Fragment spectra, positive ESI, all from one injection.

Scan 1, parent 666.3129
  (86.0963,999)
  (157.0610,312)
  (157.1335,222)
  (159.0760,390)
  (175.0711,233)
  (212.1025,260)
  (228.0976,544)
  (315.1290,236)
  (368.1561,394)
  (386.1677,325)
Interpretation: By mass alone: 159.0760 C6H11N2O3+, 157.1335 C8H17N2O+, 157.0610 C6H9N2O3+, 86.0963 C5H12N+. Often a marker: 86.0963 (leucine or isoleucine immonium); isomers are possible. Formula: undetermined. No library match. Retention 148 s.

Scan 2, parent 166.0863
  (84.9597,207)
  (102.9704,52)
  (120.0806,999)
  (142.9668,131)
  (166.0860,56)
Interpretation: [M+H]+ of C9H11NO2, probably Phenylalanine, NC(Cc1ccccc1)C(=O)O. This scan alone may not settle the call. Estimated probability 0.80. Retention 149 s.
Peaks: m/z 120.0806 C8H10N+ phenylalanine immonium | m/z 166.0860 C9H12NO2+ (precursor)
Candidates for C9H11NO2 [M+H]+, with the chance of each: Phenylalanine, NC(Cc1ccccc1)C(=O)O: 80% | other: 20%

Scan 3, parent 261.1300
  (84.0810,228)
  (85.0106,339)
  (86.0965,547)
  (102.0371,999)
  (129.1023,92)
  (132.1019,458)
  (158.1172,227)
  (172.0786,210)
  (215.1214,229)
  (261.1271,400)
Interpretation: By mass alone: 158.1172 C8H16NO2+. Formula: undetermined. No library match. Retention 149 s.

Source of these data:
Source: Rattus
Acquired on: Q Exactive
Preparation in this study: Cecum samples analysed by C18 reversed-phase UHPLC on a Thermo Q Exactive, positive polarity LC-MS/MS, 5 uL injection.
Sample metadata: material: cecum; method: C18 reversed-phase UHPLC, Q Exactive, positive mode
Title: SEED - Rat Cecum
Tags: SEED, CMI, rat, cecum
